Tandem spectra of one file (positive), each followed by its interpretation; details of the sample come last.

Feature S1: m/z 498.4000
55.055: 165 C4H7+
57.070: 266 C4H9+
67.055: 106 C5H7+
69.070: 553 C5H9+
71.086: 143 C5H11+
81.070: 202 C6H9+
83.086: 390 C6H11+
85.065: 111 C5H9O+
85.101: 108 C6H13+
89.060: 999 C4H9O2+
93.070: 113 C7H9+
95.049: 87 C6H7O+
95.086: 202 C7H11+
97.065: 90 C6H9O+
97.101: 493 C7H13+
99.044: 180 C5H7O2+
99.080: 87 C6H11O+
107.085: 172 C8H11+
109.065: 100 C7H9O+
109.101: 205 C8H13+
111.080: 100 C7H11O+
111.117: 473 C8H15+
119.086: 102 C9H11+
121.101: 108 C9H13+
123.080: 123 C8H11O+
123.117: 88 C9H15+
125.096: 158 C8H13O+
125.132: 200 C9H17+
133.086: 637 C6H13O3+
149.096: 101 C10H13O+
151.112: 90 C10H15O+
177.112: 183 C8H17O4+
283.175: 612 C12H27O7+
284.178: 100
447.347: 113
463.362: 92 C25H51O7+ loss of H2O + NH3
Call: Tentatively CCCCCCCCCCCOCCOCCOCCOCCOCCOCCOCCO or a related isomer (C25H52O8, [M+NH4]+). Elutes at 3.7 min.
Candidates for C25H52O8 [M+NH4]+, with the chance of each: CCCCCCCCCCCC(O)COCCOCCOCCOCCOCCOCCO (in silico) (10%); CCCCCCCCCCCOCCOCCOCCOCCOCCOCCOCCO (4%); none of these (86%)

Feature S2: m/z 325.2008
55.018: 232 C3H3O+
55.055: 204 C4H7+
57.070: 376 C4H9+
67.055: 486 C5H7+
69.070: 329 C5H9+
71.049: 176 C4H7O+
71.086: 477 C5H11+
79.054: 199 C6H7+
81.070: 653 C6H9+
83.086: 211 C6H11+
85.065: 184 C5H9O+
91.054: 176 C7H7+
93.070: 434 C7H9+
95.086: 790 C7H11+
97.101: 235 C7H13+
99.080: 605 C6H11O+
105.070: 234 C8H9+
107.086: 445 C8H11+
109.101: 999 C8H13+
119.086: 254 C9H11+
121.101: 369 C9H13+
123.080: 265 C8H11O+
123.117: 239 C9H15+
125.096: 634 C8H13O+
127.112: 221 C8H15O+ loss of C10H14O4
133.101: 716 C10H13+ loss of C8H16O5
135.117: 269 C10H15+ loss of C8H14O5
137.096: 222 C9H13O+ loss of C9H16O4
147.117: 184 C11H15+ loss of C7H14O5
151.112: 657 C10H15O+ loss of C8H14O4
155.107: 201 C9H15O2+ loss of C9H14O3
163.112: 209 C11H15O+ loss of C7H14O4
193.122: 252 C12H17O2+ loss of C6H12O3
273.184: 180
291.195: 606
307.262: 282
Call: Ion formula probably C18H29O5+. Elutes at 3.8 min.

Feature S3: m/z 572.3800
55.055: 241 C4H7+
57.070: 367 C4H9+
59.050: 999 C3H7O+
67.055: 197 C5H7+
69.070: 212 C5H9+
71.049: 260 C4H7O+
71.086: 368 C5H11+
81.070: 463 C6H9+
83.049: 246 C5H7O+
83.086: 264 C6H11+
85.065: 232 C5H9O+
85.101: 352 C6H13+
89.060: 752 C4H9O2+
93.070: 431 C7H9+
95.049: 284 C6H7O+
95.086: 440 C7H11+
97.101: 246 C7H13+
99.044: 258 C5H7O2+
99.080: 207 C6H11O+
107.086: 485 C8H11+
109.065: 234 C7H9O+
109.101: 628 C8H13+
111.080: 190 C7H11O+
119.086: 224 C9H11+
121.101: 287 C9H13+
123.080: 394 C8H11O+
125.096: 554 C8H13O+
127.112: 387 C8H15O+
133.086: 367 C6H13O3+
133.101: 200 C10H13+
137.096: 196 C9H13O+
143.107: 290 C8H15O2+
151.112: 270 C10H15O+
209.153: 237 C13H21O2+
313.273: 839 C19H37O3+
447.346: 197 C28H47O4+ loss of C2H7NO5
Call: Ion formula probably C30H54NO9+. Another ion of the same compound would help confirm this. Elutes at 4.0 min.

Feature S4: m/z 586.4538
55.055: 106 C4H7+
57.070: 105 C4H9+
59.050: 85 C3H7O+
67.055: 56 C5H7+
69.070: 322 C5H9+
71.050: 49 C4H7O+
71.086: 64 C5H11+
81.070: 131 C6H9+
83.049: 42 C5H7O+
83.086: 209 C6H11+
85.101: 54 C6H13+
87.044: 84 C4H7O2+
89.060: 999 C4H9O2+
93.070: 55 C7H9+
95.049: 46 C6H7O+
95.086: 159 C7H11+
97.101: 244 C7H13+
99.044: 74 C5H7O2+
107.085: 64 C8H11+
109.065: 55 C7H9O+
109.101: 128 C8H13+
111.081: 42 C7H11O+
111.117: 206 C8H15+
123.080: 58 C8H11O+
123.117: 80 C9H15+
125.096: 108 C8H13O+
125.133: 92 C9H17+
127.112: 40 C8H15O+
133.086: 655 C6H13O3+
134.089: 46
143.107: 60 C8H15O2+
177.112: 190 C8H17O4+
371.227: 104 C16H35O9+
447.347: 68
551.415: 80 C29H59O9+ loss of H2O + NH3
Call: Tentatively CCCCCCCCCCCOCCOCCOCCOCCOCCOCCOCCOCCOCCO or a related isomer (C29H60O10, [M+NH4]+). Elutes at 3.5 min.
Candidates for C29H60O10 [M+NH4]+, with the chance of each: CCCCCCCCCCCC(O)COCCOCCOCCOCCOCCOCCOCCOCCO (in silico) (11%); CCCCCCCCCCCOCCOCCOCCOCCOCCOCCOCCOCCOCCO (5%); none of these (84%)

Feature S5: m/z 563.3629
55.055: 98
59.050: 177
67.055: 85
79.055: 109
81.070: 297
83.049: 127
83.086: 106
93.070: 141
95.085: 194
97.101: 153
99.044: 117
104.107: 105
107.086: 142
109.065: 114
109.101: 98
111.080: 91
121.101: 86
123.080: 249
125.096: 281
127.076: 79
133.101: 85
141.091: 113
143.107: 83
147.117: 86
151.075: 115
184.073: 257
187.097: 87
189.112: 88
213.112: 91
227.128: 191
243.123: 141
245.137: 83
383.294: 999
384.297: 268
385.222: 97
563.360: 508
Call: Small ions: 147.117 C11H15+, 143.107 C8H15O2+, 133.101 C10H13+, 127.076 C7H11O2+, 121.101 C9H13+, 109.101 C8H13+, 107.086 C8H11+, 104.107 C5H14NO+, 97.101 C7H13+, 95.085 C7H11+, 93.070 C7H9+, 83.086 C6H11+, 83.049 C5H7O+, 81.070 C6H9+, 79.055 C6H7+, 67.055 C5H7+, 59.050 C3H7O+, 55.055 C4H7+. Formula: undetermined. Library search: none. Elutes at 3.4 min.

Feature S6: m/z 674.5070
55.055: 100 C4H7+
57.070: 99 C4H9+
59.050: 48 C3H7O+
67.055: 61 C5H7+
69.070: 298 C5H9+
71.086: 42 C5H11+
81.070: 109 C6H9+
83.086: 185 C6H11+
85.101: 50 C6H13+
87.044: 116 C4H7O2+
89.060: 999 C4H9O2+
95.049: 41 C6H7O+
95.086: 159 C7H11+
97.101: 217 C7H13+
107.086: 45 C8H11+
109.101: 119 C8H13+
111.117: 181 C8H15+
117.091: 46 C6H13O2+
123.081: 61 C8H11O+
123.117: 88 C9H15+
125.096: 82 C8H13O+
125.132: 70 C9H17+
133.086: 639 C6H13O3+
177.112: 179 C8H17O4+
189.112: 41 C9H17O4+
227.128: 137 C12H19O4+
447.348: 64
Call: Tentatively CCCCCCCCCCCOCCOCCOCCOCCOCCOCCOCCOCCOCCOCCOCCO or a related isomer (C33H68O12, [M+NH4]+). Elutes at 3.6 min.

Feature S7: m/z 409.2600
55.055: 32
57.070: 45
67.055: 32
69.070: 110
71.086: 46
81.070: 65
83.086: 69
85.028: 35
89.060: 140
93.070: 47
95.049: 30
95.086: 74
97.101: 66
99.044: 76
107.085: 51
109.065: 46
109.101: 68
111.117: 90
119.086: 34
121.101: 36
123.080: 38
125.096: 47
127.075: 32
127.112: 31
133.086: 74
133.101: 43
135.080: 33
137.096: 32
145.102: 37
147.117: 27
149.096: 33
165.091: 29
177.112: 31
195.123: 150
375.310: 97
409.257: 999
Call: Small ions: 147.117 C11H15+, 145.102 C11H13+, 133.101 C10H13+, 125.096 C8H13O+, 121.101 C9H13+, 119.086 C9H11+, 111.117 C8H15+, 109.101 C8H13+, 109.065 C7H9O+, 107.085 C8H11+, 97.101 C7H13+, 95.086 C7H11+, 93.070 C7H9+, 89.060 C4H9O2+, 85.028 C4H5O2+, 83.086 C6H11+, 81.070 C6H9+, 71.086 C5H11+, 69.070 C5H9+, 67.055 C5H7+, 57.070 C4H9+, 55.055 C4H7+. Often a marker: 89.060 (polyethylene glycol unit); isomers are possible. Formula candidates: C23H37O6+, score 0.21. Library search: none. Elutes at 3.4 min.

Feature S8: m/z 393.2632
55.055: 44 C4H7+
57.070: 70 C4H9+
67.055: 31 C5H7+
69.070: 78 C5H9+
71.086: 69 C5H11+
81.070: 76 C6H9+
83.086: 76 C6H11+
89.060: 114
93.070: 45 C7H9+
95.086: 79 C7H11+
97.101: 67 C7H13+
99.044: 42 C5H7O2+
99.081: 37 C6H11O+
105.033: 40 C7H5O+
107.085: 57 C8H11+
109.065: 39 C7H9O+
109.101: 51 C8H13+
111.117: 43 C8H15+
119.085: 41 C9H11+
121.101: 37 C9H13+
123.080: 50 C8H11O+
125.096: 35 C8H13O+
127.112: 36 C8H15O+
133.086: 52
133.102: 30 C10H13+
135.081: 31 C9H11O+
147.117: 30 C11H15+
149.023: 145 C8H5O3+
150.027: 77
163.076: 70 C10H11O2+
195.123: 62 C8H19O5+ loss of C15H18
205.123: 36 C13H17O2+ loss of C10H20O3
229.075: 50
243.091: 58
263.238: 29 C18H31O+ loss of C5H6O4
393.262: 999 C23H37O5+ precursor
Call: Ion formula probably C23H37O5+. This scan alone may not settle the call. Elutes at 3.9 min.

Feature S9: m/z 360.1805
105.034: 426 C7H5O+
163.075: 999 C10H11O2+ loss of C10H15NO3
164.079: 111
Call: Tentatively Di(propylene glycol) dibenzoate, CC(COCC(C)OC(=O)c1ccccc1)OC(=O)c1ccccc1 (C20H22O5, [M+NH4]+). Elutes at 4.2 min.
Candidates for C20H22O5 [M+NH4]+, with the chance of each: Di(propylene glycol) dibenzoate, CC(COCC(C)OC(=O)c1ccccc1)OC(=O)c1ccccc1 (63%); 2-(2-benzoyloxypropoxy)propyl benzoate, CC(COC(=O)c1ccccc1)OCC(C)OC(=O)c1ccccc1 (14%); 2-(1-benzoyloxypropan-2-yloxy)propyl benzoate, CC(COC(=O)c1ccccc1)OC(C)COC(=O)c1ccccc1 (6%); 3-(3-benzoyloxypropoxy)propyl benzoate, O=C(OCCCOCCCOC(=O)c1ccccc1)c1ccccc1 (4%); none of these (13%)

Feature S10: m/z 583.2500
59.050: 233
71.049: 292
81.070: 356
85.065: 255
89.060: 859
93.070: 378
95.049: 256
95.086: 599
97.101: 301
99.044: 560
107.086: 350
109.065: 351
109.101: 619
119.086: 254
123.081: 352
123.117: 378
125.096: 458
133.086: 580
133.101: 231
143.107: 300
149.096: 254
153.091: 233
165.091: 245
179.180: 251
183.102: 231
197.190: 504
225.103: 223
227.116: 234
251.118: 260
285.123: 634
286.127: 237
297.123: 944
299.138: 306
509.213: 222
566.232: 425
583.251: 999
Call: Small ions: 149.096 C10H13O+, 143.107 C8H15O2+, 133.101 C10H13+, 123.117 C9H15+, 123.081 C8H11O+, 119.086 C9H11+, 109.101 C8H13+, 107.086 C8H11+, 97.101 C7H13+, 95.086 C7H11+, 93.070 C7H9+, 89.060 C4H9O2+, 85.065 C5H9O+, 81.070 C6H9+, 71.049 C4H7O+, 59.050 C3H7O+. Often a marker: 89.060 (polyethylene glycol unit); isomers are possible. Formula candidates: C27H39N2O12+, score 0.12. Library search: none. Elutes at 3.6 min.

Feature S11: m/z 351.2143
55.055: 61 C4H7+
67.055: 77 C5H7+
69.070: 82 C5H9+
71.086: 99 C5H11+
79.054: 73 C6H7+
81.070: 118 C6H9+
89.060: 61
93.070: 133 C7H9+
95.049: 61 C6H7O+
95.086: 130 C7H11+
99.044: 100 C5H7O2+
99.080: 102 C6H11O+
105.033: 61 C7H5O+
105.070: 89 C8H9+
107.086: 139 C8H11+
109.065: 77 C7H9O+
109.101: 76 C8H13+
113.060: 68 C6H9O2+
119.085: 87 C9H11+
121.101: 101 C9H13+
123.080: 81 C8H11O+
125.096: 64 C8H13O+
133.101: 79 C10H13+
135.081: 70 C9H11O+
135.117: 61 C10H15+
145.101: 63 C11H13+
147.117: 62 C11H15+
149.097: 80 C10H13O+
163.075: 116 C10H11O2+ loss of C10H20O3
191.107: 102 C12H15O2+ loss of C8H16O3
207.099: 534
209.118: 65 C12H17O3+ loss of C8H14O2
221.115: 77
289.180: 86 C18H25O3+ loss of C2H6O2
333.205: 136 C20H29O4+ loss of H2O
351.215: 999 C20H31O5+ precursor
Call: Likely formula C20H30O5 ([M+H]+, ion C20H31O5+). This scan alone may not settle the call. Elutes at 3.8 min.

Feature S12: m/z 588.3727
55.055: 96 C4H7+
59.050: 999 C3H7O+
67.055: 86 C5H7+
71.049: 118 C4H7O+
79.054: 66 C6H7+
81.070: 136 C6H9+
83.049: 133 C5H7O+
83.086: 85 C6H11+
85.065: 99 C5H9O+
89.060: 153 C4H9O2+
93.070: 117 C7H9+
95.049: 130 C6H7O+
95.086: 154 C7H11+
97.065: 63 C6H9O+
97.101: 120 C7H13+
99.044: 88 C5H7O2+
99.081: 53 C6H11O+
101.060: 61 C5H9O2+
105.070: 55 C8H9+
107.086: 226 C8H11+
109.065: 105 C7H9O+
109.101: 100 C8H13+
111.080: 57 C7H11O+
121.101: 63 C9H13+
123.081: 74 C8H11O+
125.096: 303 C8H13O+
133.086: 71 C6H13O3+
133.101: 63 C10H13+
135.081: 65 C9H11O+
137.096: 54 C9H13O+
143.107: 148 C8H15O2+
149.096: 63 C10H13O+
189.112: 70 C9H17O4+
227.128: 175 C12H19O4+
245.137: 67 C12H21O5+
447.347: 79 C28H47O4+ loss of C2H7NO6
Call: Likely formula C30H50O10 ([M+NH4]+, ion C30H54NO10+). Elutes at 4.0 min.

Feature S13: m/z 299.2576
55.055: 158 C4H7+
57.070: 461 C4H9+
67.055: 250 C5H7+
69.070: 472 C5H9+
71.086: 208 C5H11+
81.070: 436 C6H9+
83.086: 470 C6H11+
85.101: 166 C6H13+
89.060: 126
91.054: 191 C7H7+
93.070: 178 C7H9+
95.086: 471 C7H11+
97.065: 116 C6H9O+
97.101: 418 C7H13+
105.034: 931
107.086: 156 C8H11+ loss of C10H24O3
109.101: 326 C8H13+ loss of C10H22O3
111.117: 203 C8H15+ loss of C10H20O3
113.096: 132 C7H13O+ loss of C11H22O2
119.086: 116 C9H11+ loss of C9H24O3
121.101: 215 C9H13+ loss of C9H22O3
123.117: 166 C9H15+ loss of C9H20O3
127.112: 128 C8H15O+ loss of C10H20O2
133.101: 175 C10H13+ loss of C8H22O3
135.117: 145 C10H15+ loss of C8H20O3
147.117: 137 C11H15+ loss of C7H20O3
151.112: 106 C10H15O+ loss of C8H20O2
161.133: 116 C12H17+ loss of C6H18O3
163.075: 999
164.079: 107
165.128: 132
245.226: 160 C18H29+ loss of 3 H2O
263.200: 225
263.237: 118 C18H31O+ loss of 2 H2O
280.234: 104
281.211: 314
Call: Ion formula C18H35O3+; adduct and structure open. Elutes at 3.8 min.

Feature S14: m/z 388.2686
55.055: 188 C4H7+
57.070: 230 C4H9+
59.050: 726 C3H7O+
67.055: 247 C5H7+
69.070: 202 C5H9+
81.070: 531 C6H9+
83.086: 257 C6H11+
89.060: 260 C4H9O2+
91.054: 240 C7H7+
93.070: 985 C7H9+
95.049: 179 C6H7O+
95.086: 457 C7H11+
97.065: 171 C6H9O+
97.101: 188 C7H13+
99.044: 237 C5H7O2+
99.080: 178 C6H11O+
107.086: 270 C8H11+
109.101: 340 C8H13+
111.080: 375 C7H11O+
119.085: 221 C9H11+
121.101: 319 C9H13+
123.080: 223 C8H11O+
125.096: 301 C8H13O+
127.112: 185 C8H15O+
133.101: 257 C10H13+
149.060: 266 C9H9O2+
149.096: 170 C10H13O+
151.112: 184 C10H15O+
153.091: 172 C9H13O2+
163.075: 294 C10H11O2+
177.029: 409
259.034: 427
277.045: 427
315.097: 219
333.107: 999
353.234: 309 C20H33O5+ loss of H2O + NH3
Call: Likely formula C20H34O6 ([M+NH4]+, ion C20H38NO6+). Elutes at 3.6 min.

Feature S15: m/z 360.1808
91.054: 76 C7H7+
105.034: 124 C7H5O+
149.060: 999 C9H9O2+
150.063: 94
163.076: 123 C10H11O2+ loss of C10H15NO3
177.091: 618 C11H13O2+ loss of C9H13NO3
178.095: 75
Call: Likely formula C20H22O5 ([M+NH4]+, ion C20H26NO5+). Elutes at 4.0 min.
Candidates for C20H22O5 [M+NH4]+, with the chance of each: Di(propylene glycol) dibenzoate, CC(COCC(C)OC(=O)c1ccccc1)OC(=O)c1ccccc1 (5%); O=C(CCc1ccccc1)OCCOCCOC(=O)c1ccccc1 (in silico) (5%); none of these (90%)

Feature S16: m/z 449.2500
59.050: 114 C3H7O+
69.070: 139 C5H9+
81.070: 280 C6H9+
83.049: 137 C5H7O+
83.086: 120 C6H11+
85.065: 119 C5H9O+
89.060: 117 C4H9O2+
93.070: 210 C7H9+
95.086: 338 C7H11+
97.065: 137 C6H9O+
97.101: 151 C7H13+
99.044: 176 C5H7O2+
101.060: 215 C5H9O2+
105.070: 225 C8H9+
107.086: 249 C8H11+
109.065: 122 C7H9O+
109.101: 221 C8H13+
113.096: 167 C7H13O+
119.086: 277 C9H11+
121.101: 128 C9H13+
123.080: 147 C8H11O+
125.096: 201 C8H13O+
131.086: 152 C10H11+
133.065: 199 C9H9O+
133.101: 186 C10H13+
135.117: 160 C10H15+
145.101: 234 C11H13+
147.080: 130 C10H11O+
147.117: 169 C11H15+
159.117: 209 C12H15+
161.133: 159 C12H17+
213.164: 237 C16H21+
367.299: 113
413.305: 999
414.309: 360
449.250: 729 C23H38NaO7+ precursor
Call: Ion formula probably C23H38NaO7+. Elutes at 3.5 min.

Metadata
Organism: Homo sapiens
Mass spectrometer: Q Exactive
Time: day 3
Material: oral cavity swab
Extract: ethanol-water (9:1)
Method: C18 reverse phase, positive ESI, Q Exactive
Keywords: SEED, untargeted metabolomics, fecal
Repository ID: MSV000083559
